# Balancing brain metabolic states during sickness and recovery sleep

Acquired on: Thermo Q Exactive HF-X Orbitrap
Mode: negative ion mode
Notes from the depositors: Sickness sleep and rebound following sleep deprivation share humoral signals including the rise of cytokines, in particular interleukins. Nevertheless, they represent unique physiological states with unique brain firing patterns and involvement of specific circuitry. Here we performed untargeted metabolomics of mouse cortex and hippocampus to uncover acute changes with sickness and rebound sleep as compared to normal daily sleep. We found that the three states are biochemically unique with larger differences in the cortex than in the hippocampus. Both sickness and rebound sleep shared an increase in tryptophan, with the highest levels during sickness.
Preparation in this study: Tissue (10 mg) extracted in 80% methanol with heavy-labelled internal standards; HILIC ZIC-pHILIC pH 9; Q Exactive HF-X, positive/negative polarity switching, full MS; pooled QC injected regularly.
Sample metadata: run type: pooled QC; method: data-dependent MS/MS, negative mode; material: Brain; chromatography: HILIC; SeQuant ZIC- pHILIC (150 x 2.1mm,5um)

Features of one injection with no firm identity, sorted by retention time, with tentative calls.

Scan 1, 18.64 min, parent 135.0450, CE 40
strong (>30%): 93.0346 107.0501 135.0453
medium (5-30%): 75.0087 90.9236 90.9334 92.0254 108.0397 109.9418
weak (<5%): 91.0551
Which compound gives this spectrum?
Likely formula C8H8O2 ([M-H]-, ion C8H7O2-). The spectrum may be mixed.

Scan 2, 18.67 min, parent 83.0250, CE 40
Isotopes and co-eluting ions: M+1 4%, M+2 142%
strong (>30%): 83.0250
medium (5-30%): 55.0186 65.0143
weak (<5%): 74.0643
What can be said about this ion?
Likely formula C3H4N2O ([M-H]-, ion C3H3N2O-).

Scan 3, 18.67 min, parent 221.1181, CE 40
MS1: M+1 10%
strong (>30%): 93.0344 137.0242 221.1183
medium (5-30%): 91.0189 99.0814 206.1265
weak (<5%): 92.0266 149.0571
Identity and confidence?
[M-H]- of C13H18O3; a weak lead is Hexyl salicylate, CCCCCCOC(=O)c1ccccc1O or something close to it. Likely class: Benzene and substituted derivatives. Confidence 0.51.
Chance of each structure for C13H18O3 [M-H]-: Hexyl salicylate, CCCCCCOC(=O)c1ccccc1O, p=41% | none of these, p=59%
Annotated peaks: 221.1183 C13H17O3- precursor | 137.0242 C7H5O3- (C6H12 lost) | 99.0814 C6H11O- | 93.0344 C6H5O-

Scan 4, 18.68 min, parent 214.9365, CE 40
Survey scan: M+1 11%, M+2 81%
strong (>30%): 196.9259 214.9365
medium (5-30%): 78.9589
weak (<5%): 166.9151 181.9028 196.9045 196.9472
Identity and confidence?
Reads as inorganic or metal-containing ion. Confidence 0.80.

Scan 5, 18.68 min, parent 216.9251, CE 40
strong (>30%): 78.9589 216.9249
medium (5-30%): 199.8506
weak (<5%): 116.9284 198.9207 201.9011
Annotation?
Reads as inorganic or metal-containing ion. Confidence 0.80.

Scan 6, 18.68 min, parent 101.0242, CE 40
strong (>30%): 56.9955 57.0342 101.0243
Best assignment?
Ion formula C4H5O3-; adduct and structure open. This scan alone may not settle the call. The spectrum may be mixed.

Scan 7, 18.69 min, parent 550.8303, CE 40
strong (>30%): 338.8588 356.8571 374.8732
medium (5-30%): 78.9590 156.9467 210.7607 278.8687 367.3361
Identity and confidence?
Reads as inorganic or metal-containing ion. Confidence 0.80.

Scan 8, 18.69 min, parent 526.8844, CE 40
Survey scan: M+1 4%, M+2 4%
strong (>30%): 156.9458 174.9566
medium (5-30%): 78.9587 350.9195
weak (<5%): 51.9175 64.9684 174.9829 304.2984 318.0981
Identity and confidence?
Reads as inorganic or metal-containing ion. Confidence 0.80.

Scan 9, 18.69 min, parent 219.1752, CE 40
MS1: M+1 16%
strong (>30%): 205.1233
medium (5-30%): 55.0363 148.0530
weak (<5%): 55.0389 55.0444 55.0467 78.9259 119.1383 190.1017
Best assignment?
Tentative composition C15H23O-. Some main peaks are unassigned, so the spectrum may be mixed.

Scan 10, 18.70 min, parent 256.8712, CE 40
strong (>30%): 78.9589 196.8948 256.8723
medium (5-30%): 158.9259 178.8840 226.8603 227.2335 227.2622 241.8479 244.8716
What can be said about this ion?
Reads as inorganic or metal-containing ion. Confidence 0.80.

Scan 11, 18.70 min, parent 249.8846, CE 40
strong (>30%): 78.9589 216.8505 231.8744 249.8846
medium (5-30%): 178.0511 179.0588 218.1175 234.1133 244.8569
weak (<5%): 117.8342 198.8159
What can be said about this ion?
Reads as inorganic or metal-containing ion. Confidence 0.80. The spectrum may be mixed.

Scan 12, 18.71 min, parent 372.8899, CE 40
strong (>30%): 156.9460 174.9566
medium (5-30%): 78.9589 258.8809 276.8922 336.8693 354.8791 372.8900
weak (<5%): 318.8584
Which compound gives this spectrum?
Reads as inorganic or metal-containing ion. Confidence 0.80. The spectrum may be mixed.

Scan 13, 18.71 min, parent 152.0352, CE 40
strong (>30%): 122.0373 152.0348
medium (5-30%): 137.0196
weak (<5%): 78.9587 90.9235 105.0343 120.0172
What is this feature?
Likely formula C7H7NO3 ([M-H]-, ion C7H6NO3-).

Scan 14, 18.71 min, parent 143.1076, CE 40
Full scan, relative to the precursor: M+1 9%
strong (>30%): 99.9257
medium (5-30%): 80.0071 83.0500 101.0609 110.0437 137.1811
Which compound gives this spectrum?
Likely formula C8H16O2 ([M-H]-, ion C8H15O2-). Some main peaks are unassigned, so the spectrum may be mixed.

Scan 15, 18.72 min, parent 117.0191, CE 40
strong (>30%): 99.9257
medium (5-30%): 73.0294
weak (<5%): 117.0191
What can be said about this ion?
Ion formula C4H5O4-; adduct and structure open. The spectrum may be mixed.
